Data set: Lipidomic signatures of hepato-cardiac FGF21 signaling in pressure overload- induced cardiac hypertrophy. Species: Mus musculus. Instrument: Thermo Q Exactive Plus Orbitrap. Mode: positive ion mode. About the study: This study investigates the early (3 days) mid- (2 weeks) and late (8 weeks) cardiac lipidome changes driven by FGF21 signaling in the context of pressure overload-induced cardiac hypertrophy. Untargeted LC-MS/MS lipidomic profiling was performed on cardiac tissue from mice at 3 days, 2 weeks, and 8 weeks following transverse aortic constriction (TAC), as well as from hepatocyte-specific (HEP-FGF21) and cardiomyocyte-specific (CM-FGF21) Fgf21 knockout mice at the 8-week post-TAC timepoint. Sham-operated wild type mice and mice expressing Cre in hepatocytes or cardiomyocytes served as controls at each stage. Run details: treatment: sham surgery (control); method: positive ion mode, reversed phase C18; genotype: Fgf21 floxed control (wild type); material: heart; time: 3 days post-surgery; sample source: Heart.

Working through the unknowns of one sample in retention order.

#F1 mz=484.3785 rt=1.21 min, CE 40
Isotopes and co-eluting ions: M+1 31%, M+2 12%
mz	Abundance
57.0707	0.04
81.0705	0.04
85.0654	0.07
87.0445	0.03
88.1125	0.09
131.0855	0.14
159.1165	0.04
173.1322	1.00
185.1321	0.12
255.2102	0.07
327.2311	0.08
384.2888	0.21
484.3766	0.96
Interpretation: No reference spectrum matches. Candidate ion formulas, none certain: C31H50NO3+ (score 0.88, explains 98%). The first would be C31H49NO3 as [M+H]+. If C31H50NO3+: fragments: 384.2888 C25H38NO2+, 327.2311 C22H31O2+, 255.2102 C19H27+, 185.1321 C14H17+, 173.1322 C13H17+, 131.0855 C10H11+, 88.1125 C5H14N+, 85.0654 C5H9O+, 57.0707 C4H9+.

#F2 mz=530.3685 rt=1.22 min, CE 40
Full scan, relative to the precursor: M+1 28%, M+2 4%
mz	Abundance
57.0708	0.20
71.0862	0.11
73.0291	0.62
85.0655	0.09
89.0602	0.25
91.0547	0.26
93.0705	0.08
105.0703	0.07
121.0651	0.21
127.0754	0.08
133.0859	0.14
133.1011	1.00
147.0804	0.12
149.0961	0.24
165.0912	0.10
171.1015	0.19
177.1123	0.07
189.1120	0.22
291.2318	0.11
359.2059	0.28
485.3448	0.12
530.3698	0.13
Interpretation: Likely formula C28H48O8 ([M+NH4]+, ion C28H52NO8+). A better scan would help confirm this.
Annotated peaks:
  57.0708 C4H9+
  71.0862 C5H11+
  73.0291 C3H5O2+
  85.0655 C5H9O+
  91.0547 C7H7+
  93.0705 C7H9+
  105.0703 C8H9+
  121.0651 C8H9O+
  127.0754 C7H11O2+
  133.1011 C10H13+
  147.0804 C10H11O+
  149.0961 C10H13O+
  165.0912 C10H13O2+
  171.1015 C9H15O3+
  189.1120 C9H17O4+
  291.2318 C19H31O2+
  359.2059 C18H31O7+
  530.3698 C28H52NO8+ (precursor)

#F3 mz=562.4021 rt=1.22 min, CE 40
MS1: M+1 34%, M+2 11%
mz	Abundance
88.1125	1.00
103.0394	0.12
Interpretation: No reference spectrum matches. Formula: undetermined. By mass alone: 103.0394 C4H7O3+, 88.1125 C5H14N+.

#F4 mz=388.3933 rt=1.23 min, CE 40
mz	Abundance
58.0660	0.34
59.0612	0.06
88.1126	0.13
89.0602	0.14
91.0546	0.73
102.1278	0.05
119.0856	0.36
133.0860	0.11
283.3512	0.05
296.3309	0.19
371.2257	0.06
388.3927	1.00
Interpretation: [M]+ of C27H50N; probably N-Benzyldimethylstearyl ammonium, CCCCCCCCCCCCCCCCCC[N+](C)(C)Cc1ccccc1 or a near isomer. Likely class: Benzene and substituted derivatives. The spectrum may be mixed.
Annotated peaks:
  58.0660 C3H8N+
  88.1126 C5H14N+
  91.0546 C7H7+
  102.1278 C6H16N+
  119.0856 C9H11+
  296.3309 C20H42N+
  388.3927 C27H50N+ (precursor)
Possible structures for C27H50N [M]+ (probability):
  N-Benzyldimethylstearyl ammonium, CCCCCCCCCCCCCCCCCC[N+](C)(C)Cc1ccccc1 0.80
  hexadecyl-dimethyl-(1-phenylpropan-2-yl)azanium, CCCCCCCCCCCCCCCC[N+](C)(C)C(C)Cc1ccccc1 0.12
  something else 0.08

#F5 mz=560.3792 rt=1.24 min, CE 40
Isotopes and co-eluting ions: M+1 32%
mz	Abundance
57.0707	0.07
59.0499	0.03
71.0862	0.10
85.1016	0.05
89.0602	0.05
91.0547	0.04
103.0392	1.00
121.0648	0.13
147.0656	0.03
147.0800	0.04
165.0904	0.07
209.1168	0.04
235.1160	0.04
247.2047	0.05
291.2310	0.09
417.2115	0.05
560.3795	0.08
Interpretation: Likely formula C29H50O9 ([M+NH4]+, ion C29H54NO9+).
Annotated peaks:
  57.0707 C4H9+
  71.0862 C5H11+
  85.1016 C6H13+
  89.0602 C4H9O2+
  91.0547 C7H7+
  103.0392 C4H7O3+
  121.0648 C8H9O+
  291.2310 C19H31O2+
  417.2115 C20H33O9+
  560.3795 C29H54NO9+ (precursor)
Possible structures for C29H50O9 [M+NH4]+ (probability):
  CCCCCCCCCc1ccc(OCCOCCOCCOCCOCCOCCOCC(=O)O)cc1 0.19
  CCC(C)CCC(CC)c1ccc(OCCOCCOCCOCCOCCOCCOCC(=O)O)cc1 0.06
  something else 0.75

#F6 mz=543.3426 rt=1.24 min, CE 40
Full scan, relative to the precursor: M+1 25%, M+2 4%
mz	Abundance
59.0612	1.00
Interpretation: The ion is C31H47N2O6+. This ion alone may not settle the call.
Annotated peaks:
  59.0612 C2H7N2+

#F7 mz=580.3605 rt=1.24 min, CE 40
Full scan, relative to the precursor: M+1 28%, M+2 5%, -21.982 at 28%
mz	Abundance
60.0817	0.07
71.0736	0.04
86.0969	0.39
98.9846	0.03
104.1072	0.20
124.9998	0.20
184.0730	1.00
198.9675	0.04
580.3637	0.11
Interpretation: Likely formula C28H54NO9P ([M+H]+, ion C28H55NO9P+). Likely class: Glycerophospholipids.
Annotated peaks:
  60.0817 C3H10N+
  86.0969 C5H12N+
  104.1072 C5H14NO+
  124.9998 C2H6O4P+
  184.0730 C5H15NO4P+
  580.3637 C28H55NO9P+ (precursor)

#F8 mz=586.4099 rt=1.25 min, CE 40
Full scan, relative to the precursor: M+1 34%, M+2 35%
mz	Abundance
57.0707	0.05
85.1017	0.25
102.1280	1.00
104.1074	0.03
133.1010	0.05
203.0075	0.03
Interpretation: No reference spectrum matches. Candidate ion formulas, none certain: C28H61NO9P+ (score 0.24, explains 93%). By mass alone: 102.1280 C6H16N+, 85.1017 C6H13+, 57.0707 C4H9+.
